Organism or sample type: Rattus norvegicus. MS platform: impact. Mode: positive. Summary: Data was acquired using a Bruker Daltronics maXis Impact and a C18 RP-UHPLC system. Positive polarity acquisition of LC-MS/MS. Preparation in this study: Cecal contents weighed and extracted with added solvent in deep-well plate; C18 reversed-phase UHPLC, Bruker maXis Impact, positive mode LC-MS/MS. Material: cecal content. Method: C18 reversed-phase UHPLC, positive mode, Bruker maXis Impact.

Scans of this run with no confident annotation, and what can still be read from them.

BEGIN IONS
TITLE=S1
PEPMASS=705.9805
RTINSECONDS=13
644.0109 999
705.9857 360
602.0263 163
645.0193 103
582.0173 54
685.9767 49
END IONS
Formula: undetermined. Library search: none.

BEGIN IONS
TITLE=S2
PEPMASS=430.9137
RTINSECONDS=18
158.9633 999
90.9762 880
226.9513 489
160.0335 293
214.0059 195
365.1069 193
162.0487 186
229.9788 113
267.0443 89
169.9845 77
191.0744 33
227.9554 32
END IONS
Likely salt cluster ion: C6H6O12Na7+. Estimated probability 0.84.

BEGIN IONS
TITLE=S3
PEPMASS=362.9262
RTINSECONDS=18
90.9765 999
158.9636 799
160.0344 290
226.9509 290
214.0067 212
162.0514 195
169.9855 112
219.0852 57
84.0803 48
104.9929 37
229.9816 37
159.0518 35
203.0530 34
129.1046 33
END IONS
Likely inorganic or metal-containing ion. Estimated probability 0.80.

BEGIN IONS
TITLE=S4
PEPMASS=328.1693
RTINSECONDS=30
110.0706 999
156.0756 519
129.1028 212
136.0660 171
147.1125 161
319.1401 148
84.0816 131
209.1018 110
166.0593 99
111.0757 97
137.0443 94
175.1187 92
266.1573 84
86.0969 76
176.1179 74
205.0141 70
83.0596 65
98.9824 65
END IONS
Fragments with one fitting formula: 156.0756 C6H10N3O2+, 147.1125 C6H15N2O2+, 110.0706 C5H8N3+, 86.0969 C5H12N+, 83.0596 C4H7N2+. Formula: undetermined. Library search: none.

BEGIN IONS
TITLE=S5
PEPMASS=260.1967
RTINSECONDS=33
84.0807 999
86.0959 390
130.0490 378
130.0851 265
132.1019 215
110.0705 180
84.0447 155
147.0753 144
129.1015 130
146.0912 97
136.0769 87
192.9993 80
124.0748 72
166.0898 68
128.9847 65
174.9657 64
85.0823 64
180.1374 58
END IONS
Likely H-Lys-Leu-OH, CC(C)CC(NC(=O)C(N)CCCCN)C(=O)O or a close isomer (C12H25N3O3, [M+H]+). Class: Carboxylic acids and derivatives. Estimated probability 0.71.
Annotated peaks: 84.0447 C4H6NO+; 84.0807 C5H10N+; 86.0959 C5H12N+; 110.0705 C5H8N3+; 124.0748 C7H10NO+; 129.1015 C6H13N2O+; 130.0490 C5H8NO3+; 130.0851 C6H12NO2+; 132.1019 C6H14NO2+; 146.0912 C5H12N3O2+; 147.0753 C5H11N2O3+; 180.1374 C11H18NO+ (CH8N2O2 lost)
Ranked candidates for C12H25N3O3 [M+H]+: Lysyl-Isoleucine, CCC(C)C(NC(=O)C(N)CCCCN)C(=O)O: 0.09; isoleucyl-lysine, CCC(C)C(N)C(=O)NC(CCCCN)C(=O)O: 0.05; H-Lys-Leu-OH, CC(C)CC(NC(=O)C(N)CCCCN)C(=O)O: 0.05; 6-amino-2-(2-aminohexanoylamino)hexanoic acid, CCCCC(N)C(=O)NC(CCCCN)C(=O)O: 0.03; none of these: 0.78

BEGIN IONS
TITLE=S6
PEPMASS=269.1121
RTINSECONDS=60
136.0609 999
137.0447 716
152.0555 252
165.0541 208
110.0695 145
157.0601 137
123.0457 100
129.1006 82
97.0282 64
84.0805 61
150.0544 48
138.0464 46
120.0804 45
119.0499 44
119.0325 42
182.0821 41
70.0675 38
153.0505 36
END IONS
Ion formula probably C12H17N2O5+. This scan alone may not settle the call. Estimated probability 0.53.
Annotated peaks: 84.0805 C5H10N+; 97.0282 C5H5O2+; 119.0325 C4H7O4+; 120.0804 C8H10N+; 136.0609 C4H10NO4+; 137.0447 C4H9O5+; 150.0544 C8H8NO2+; 152.0555 C4H10NO5+; 157.0601 C6H9N2O3+; 165.0541 C9H9O3+
Ranked candidates for C12H16N2O5 [M+H]+: Ser-Tyr, NC(CO)C(=O)NC(Cc1ccc(O)cc1)C(=O)O: 0.26; none of these: 0.74

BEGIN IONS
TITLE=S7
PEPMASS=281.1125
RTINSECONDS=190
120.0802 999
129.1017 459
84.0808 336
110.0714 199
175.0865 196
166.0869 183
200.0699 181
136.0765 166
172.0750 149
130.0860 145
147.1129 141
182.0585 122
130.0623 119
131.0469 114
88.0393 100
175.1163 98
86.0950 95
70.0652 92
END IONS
Likely Asp-Phe, NC(CC(=O)O)C(=O)NC(Cc1ccccc1)C(=O)O or a close isomer (C13H16N2O5, [M+H]+). Estimated probability 0.83.
Annotated peaks: 70.0652 C4H8N+; 84.0808 C5H10N+; 88.0393 C3H6NO2+; 120.0802 C8H10N+; 129.1017 C6H13N2O+; 130.0860 C6H12NO2+; 172.0750 C11H10NO+; 175.0865 C10H11N2O+; 182.0585 C12H8NO+ (CH9NO4 lost); 200.0699 C12H10NO2+ (CH7NO3 lost)
Ranked candidates for C13H16N2O5 [M+H]+: Asp-Phe, NC(CC(=O)O)C(=O)NC(Cc1ccccc1)C(=O)O: 0.83; none of these: 0.17

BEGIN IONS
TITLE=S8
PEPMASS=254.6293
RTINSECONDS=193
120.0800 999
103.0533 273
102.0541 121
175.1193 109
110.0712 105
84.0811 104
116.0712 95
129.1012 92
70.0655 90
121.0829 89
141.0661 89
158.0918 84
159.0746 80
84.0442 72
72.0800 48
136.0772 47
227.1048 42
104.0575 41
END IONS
Formula: undetermined. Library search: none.

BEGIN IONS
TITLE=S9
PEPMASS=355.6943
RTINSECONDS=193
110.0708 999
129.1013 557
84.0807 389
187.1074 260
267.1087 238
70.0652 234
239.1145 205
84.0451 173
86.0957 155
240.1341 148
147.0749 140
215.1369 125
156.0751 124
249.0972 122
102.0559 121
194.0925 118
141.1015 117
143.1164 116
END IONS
Fragments with one fitting formula: 110.0708 C5H8N3+, 86.0957 C5H12N+, 84.0807 C5H10N+, 70.0652 C4H8N+. Formula: undetermined. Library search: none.

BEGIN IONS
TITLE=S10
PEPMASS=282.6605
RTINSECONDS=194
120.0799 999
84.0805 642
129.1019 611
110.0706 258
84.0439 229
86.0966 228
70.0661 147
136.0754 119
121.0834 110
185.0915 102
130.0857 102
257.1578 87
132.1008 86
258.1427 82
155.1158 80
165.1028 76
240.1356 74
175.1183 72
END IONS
Formula: undetermined. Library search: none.

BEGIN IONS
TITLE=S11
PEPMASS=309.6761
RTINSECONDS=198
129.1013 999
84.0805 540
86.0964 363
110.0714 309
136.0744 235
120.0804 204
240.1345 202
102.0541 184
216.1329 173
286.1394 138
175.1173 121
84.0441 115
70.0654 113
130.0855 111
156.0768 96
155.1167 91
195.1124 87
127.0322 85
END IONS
Fragments with one fitting formula: 102.0541 C4H8NO2+, 86.0964 C5H12N+, 84.0805 C5H10N+, 84.0441 C4H6NO+, 70.0654 C4H8N+. Formula: undetermined. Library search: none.

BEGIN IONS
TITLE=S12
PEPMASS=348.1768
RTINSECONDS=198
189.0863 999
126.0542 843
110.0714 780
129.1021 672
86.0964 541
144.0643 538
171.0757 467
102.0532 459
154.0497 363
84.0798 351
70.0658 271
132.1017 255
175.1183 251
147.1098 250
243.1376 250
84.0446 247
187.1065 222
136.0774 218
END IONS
Ion formula probably C14H26N3O7+. This scan alone may not settle the call. Estimated probability 0.64.
Annotated peaks: 70.0658 C4H8N+; 84.0446 C4H6NO+; 84.0798 C5H10N+; 86.0964 C5H12N+; 110.0714 C5H8N3+; 126.0542 C6H8NO2+; 129.1021 C6H13N2O+; 132.1017 C6H14NO2+; 144.0643 C6H10NO3+; 154.0497 C7H8NO3+; 171.0757 C7H11N2O3+; 187.1065 C8H15N2O3+; 189.0863 C7H13N2O4+
Ranked candidates for C14H25N3O7 [M+H]+: Ser-Glu-Leu, CC(C)CC(NC(=O)C(CCC(=O)O)NC(=O)C(N)CO)C(=O)O: 0.13; Ser-Glu-Ile, CCC(C)C(NC(=O)C(CCC(=O)O)NC(=O)C(N)CO)C(=O)O: 0.04; none of these: 0.83

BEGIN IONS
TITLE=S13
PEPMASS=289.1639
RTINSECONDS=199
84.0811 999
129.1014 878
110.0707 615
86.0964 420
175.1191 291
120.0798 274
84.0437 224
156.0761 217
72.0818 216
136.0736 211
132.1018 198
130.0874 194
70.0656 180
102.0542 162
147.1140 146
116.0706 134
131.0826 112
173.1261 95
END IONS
Fragments with one fitting formula: 156.0761 C6H10N3O2+, 132.1018 C6H14NO2+, 120.0798 C8H10N+, 116.0706 C5H10NO2+, 110.0707 C5H8N3+, 102.0542 C4H8NO2+, 86.0964 C5H12N+, 84.0811 C5H10N+, 84.0437 C4H6NO+, 70.0656 C4H8N+. Formula: undetermined. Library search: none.

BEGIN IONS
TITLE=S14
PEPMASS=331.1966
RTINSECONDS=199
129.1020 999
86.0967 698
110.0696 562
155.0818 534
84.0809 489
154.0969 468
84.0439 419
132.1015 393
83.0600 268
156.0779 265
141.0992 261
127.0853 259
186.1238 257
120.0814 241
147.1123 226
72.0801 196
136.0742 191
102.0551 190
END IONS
Fragments with one fitting formula: 154.0969 C7H12N3O+, 147.1123 C6H15N2O2+, 132.1015 C6H14NO2+, 129.1020 C6H13N2O+, 102.0551 C4H8NO2+, 86.0967 C5H12N+, 84.0809 C5H10N+, 84.0439 C4H6NO+, 83.0600 C4H7N2+, 72.0801 C4H10N+. Formula: undetermined. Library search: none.

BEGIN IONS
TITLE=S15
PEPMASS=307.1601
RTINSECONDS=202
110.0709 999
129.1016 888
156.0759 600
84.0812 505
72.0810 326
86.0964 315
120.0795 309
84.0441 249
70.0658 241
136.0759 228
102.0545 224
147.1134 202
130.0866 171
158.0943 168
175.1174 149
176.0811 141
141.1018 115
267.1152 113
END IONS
Neutral losses: C5H8O4 to 175.1174. Fragments with one fitting formula: 156.0759 C6H10N3O2+, 141.1018 C7H13N2O+, 136.0759 C8H10NO+, 130.0866 C6H12NO2+, 110.0709 C5H8N3+, 102.0545 C4H8NO2+, 86.0964 C5H12N+, 84.0812 C5H10N+, 84.0441 C4H6NO+, 72.0810 C4H10N+. Candidate ion formulas, none certain: C11H23N4O6+ 0.11. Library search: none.

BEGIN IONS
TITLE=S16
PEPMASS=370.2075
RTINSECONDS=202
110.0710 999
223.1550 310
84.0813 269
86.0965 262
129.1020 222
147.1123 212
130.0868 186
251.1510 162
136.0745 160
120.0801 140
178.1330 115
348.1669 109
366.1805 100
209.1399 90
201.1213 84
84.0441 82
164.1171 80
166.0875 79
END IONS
[M+H]+ of C16H27N5O5; a weak lead is CC(C)CC(NC(=O)C(NC(=O)C(N)Cc1cnc[nH]1)C(C)O)C(=O)O or something close to it. Estimated probability 0.50.
Annotated peaks: 84.0441 C4H6NO+; 84.0813 C5H10N+; 86.0965 C5H12N+; 110.0710 C5H8N3+; 120.0801 C8H10N+; 129.1020 C6H13N2O+; 136.0745 C8H10NO+; 147.1123 C6H15N2O2+; 164.1171 C9H14N3+; 178.1330 C10H16N3+; 223.1550 C11H19N4O+; 251.1510 C14H21NO3+•

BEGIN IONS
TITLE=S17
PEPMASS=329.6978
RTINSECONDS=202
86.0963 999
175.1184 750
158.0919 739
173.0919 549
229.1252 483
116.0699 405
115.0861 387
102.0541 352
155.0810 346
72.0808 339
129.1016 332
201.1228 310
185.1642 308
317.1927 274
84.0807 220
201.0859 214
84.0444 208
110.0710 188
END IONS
Fragments with one fitting formula: 116.0699 C5H10NO2+, 115.0861 C5H11N2O+, 102.0541 C4H8NO2+, 86.0963 C5H12N+, 84.0807 C5H10N+, 84.0444 C4H6NO+, 72.0808 C4H10N+. Formula: undetermined. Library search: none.

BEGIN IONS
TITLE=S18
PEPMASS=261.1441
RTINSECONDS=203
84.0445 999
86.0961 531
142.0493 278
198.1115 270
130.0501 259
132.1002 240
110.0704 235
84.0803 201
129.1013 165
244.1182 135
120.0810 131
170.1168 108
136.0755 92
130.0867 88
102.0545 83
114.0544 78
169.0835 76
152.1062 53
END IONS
Likely gamma-Glutamylleucine, CC(C)CC(NC(=O)CCC(N)C(=O)O)C(=O)O or a close isomer (C11H20N2O5, [M+H]+). Estimated probability 0.87.
Annotated peaks: 84.0445 C4H6NO+; 84.0803 C5H10N+; 86.0961 C5H12N+; 102.0545 C4H8NO2+; 114.0544 C5H8NO2+; 120.0810 C8H10N+; 129.1013 C6H13N2O+; 130.0501 C5H8NO3+; 130.0867 C6H12NO2+; 136.0755 C8H10NO+; 142.0493 C6H8NO3+; 152.1062 C9H14NO+; 170.1168 C9H16NO2+ (C2H5NO3 lost); 198.1115 C10H16NO3+ (CH5NO2 lost); 244.1182 C11H18NO5+ (NH3 lost)
Ranked candidates for C11H20N2O5 [M+H]+: gamma-Glutamylleucine, CC(C)CC(NC(=O)CCC(N)C(=O)O)C(=O)O: 0.46; gamma-Glu-Ile, CCC(C)C(NC(=O)CCC(N)C(=O)O)C(=O)O: 0.05; CC(C)CC(NC(CCC(N)=O)C(=O)O)C(=O)O: 0.04; Glu-Leu, CC(C)CC(NC(=O)C(N)CCC(=O)O)C(=O)O: 0.03; none of these: 0.42

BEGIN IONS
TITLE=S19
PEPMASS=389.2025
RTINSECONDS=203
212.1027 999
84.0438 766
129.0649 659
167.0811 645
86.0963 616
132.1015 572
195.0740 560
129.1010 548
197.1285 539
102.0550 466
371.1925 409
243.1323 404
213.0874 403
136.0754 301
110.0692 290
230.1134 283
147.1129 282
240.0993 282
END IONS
[M+H]+ of C16H28N4O7; a weak lead is Glu-Gln-Leu, CC(C)CC(NC(=O)C(CCC(N)=O)NC(=O)C(N)CCC(=O)O)C(=O)O or something close to it. Estimated probability 0.51.
Annotated peaks: 84.0438 C4H6NO+; 86.0963 C5H12N+; 102.0550 C4H8NO2+; 129.0649 C5H9N2O2+; 129.1010 C6H13N2O+; 132.1015 C6H14NO2+; 136.0754 C8H10NO+; 147.1129 C6H15N2O2+; 167.0811 C8H11N2O2+; 197.1285 C10H17N2O2+; 212.1027 C9H14N3O3+; 230.1134 C9H16N3O4+; 243.1323 C11H19N2O4+; 371.1925 C16H27N4O6+ (H2O lost)
Ranked candidates for C16H28N4O7 [M+H]+: Glu-Gln-Leu, CC(C)CC(NC(=O)C(CCC(N)=O)NC(=O)C(N)CCC(=O)O)C(=O)O: 0.19; Gln-Glu-Ile, CCC(C)C(NC(=O)C(CCC(=O)O)NC(=O)C(N)CCC(N)=O)C(=O)O: 0.06; Gln-Glu-Leu, CC(C)CC(NC(=O)C(CCC(=O)O)NC(=O)C(N)CCC(N)=O)C(=O)O: 0.05; Glu-Gln-Ile, CCC(C)C(NC(=O)C(CCC(N)=O)NC(=O)C(N)CCC(=O)O)C(=O)O: 0.04; none of these: 0.66

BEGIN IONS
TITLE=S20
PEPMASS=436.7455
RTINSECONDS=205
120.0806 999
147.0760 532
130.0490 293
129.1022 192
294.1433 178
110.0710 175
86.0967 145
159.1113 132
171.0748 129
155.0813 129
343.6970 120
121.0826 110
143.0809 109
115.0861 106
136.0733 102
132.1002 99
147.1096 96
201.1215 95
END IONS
Fragments with one fitting formula: 147.0760 C5H11N2O3+, 143.0809 C6H11N2O2+, 130.0490 C5H8NO3+, 129.1022 C6H13N2O+, 120.0806 C8H10N+, 115.0861 C5H11N2O+, 86.0967 C5H12N+. Formula: undetermined. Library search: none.

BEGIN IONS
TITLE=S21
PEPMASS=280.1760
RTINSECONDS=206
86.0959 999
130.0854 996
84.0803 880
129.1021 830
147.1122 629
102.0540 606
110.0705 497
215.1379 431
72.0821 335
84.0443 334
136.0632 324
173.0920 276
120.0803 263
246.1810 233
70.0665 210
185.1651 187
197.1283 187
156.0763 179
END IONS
Fragments with one fitting formula: 147.1122 C6H15N2O2+, 129.1021 C6H13N2O+, 120.0803 C8H10N+, 110.0705 C5H8N3+, 102.0540 C4H8NO2+, 86.0959 C5H12N+, 84.0803 C5H10N+. Candidate ion formulas, none certain: C13H22N5O2+ 0.22. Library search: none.

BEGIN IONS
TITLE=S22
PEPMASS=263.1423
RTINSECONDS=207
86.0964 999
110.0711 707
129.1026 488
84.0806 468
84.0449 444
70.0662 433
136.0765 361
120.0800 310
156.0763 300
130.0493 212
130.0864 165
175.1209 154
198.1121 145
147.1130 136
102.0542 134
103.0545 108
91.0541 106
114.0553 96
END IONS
Ion C11H23N2O3S+, likely [M+H]+ of C11H22N2O3S; structure open. Estimated probability 0.81.
Annotated peaks: 84.0449 C4H6NO+; 84.0806 C5H10N+; 86.0964 C5H12N+; 91.0541 C7H7+; 102.0542 C4H8NO2+; 103.0545 C8H7+; 114.0553 C5H8NO2+; 120.0800 C8H10N+; 129.1026 C6H13N2O+; 130.0493 C5H8NO3+; 130.0864 C6H12NO2+; 147.1130 C6H15N2O2+; 198.1121 C10H16NO3+ (CH7NS lost)

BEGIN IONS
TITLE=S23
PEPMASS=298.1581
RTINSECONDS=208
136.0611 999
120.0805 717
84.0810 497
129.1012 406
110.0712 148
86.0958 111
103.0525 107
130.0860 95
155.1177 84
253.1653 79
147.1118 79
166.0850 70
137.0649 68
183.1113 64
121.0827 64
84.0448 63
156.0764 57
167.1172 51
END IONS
Fragments with one fitting formula: 155.1177 C8H15N2O+, 147.1118 C6H15N2O2+, 130.0860 C6H12NO2+, 120.0805 C8H10N+, 86.0958 C5H12N+, 84.0810 C5H10N+, 84.0448 C4H6NO+. Formula: undetermined. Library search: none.

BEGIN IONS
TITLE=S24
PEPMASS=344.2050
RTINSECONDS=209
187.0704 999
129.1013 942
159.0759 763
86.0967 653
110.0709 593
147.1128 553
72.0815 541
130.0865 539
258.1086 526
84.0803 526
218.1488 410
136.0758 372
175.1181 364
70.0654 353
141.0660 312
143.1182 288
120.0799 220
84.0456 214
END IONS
Fragments with one fitting formula: 136.0758 C8H10NO+, 130.0865 C6H12NO2+, 120.0799 C8H10N+, 110.0709 C5H8N3+, 86.0967 C5H12N+, 84.0803 C5H10N+, 70.0654 C4H8N+. Formula: undetermined. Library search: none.

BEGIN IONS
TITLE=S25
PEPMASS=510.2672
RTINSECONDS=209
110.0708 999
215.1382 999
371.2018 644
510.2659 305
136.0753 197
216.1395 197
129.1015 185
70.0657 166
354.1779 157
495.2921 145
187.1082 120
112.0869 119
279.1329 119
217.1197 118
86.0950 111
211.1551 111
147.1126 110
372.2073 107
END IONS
Fragments with one fitting formula: 147.1126 C6H15N2O2+, 136.0753 C8H10NO+, 110.0708 C5H8N3+. Formula: undetermined. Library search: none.
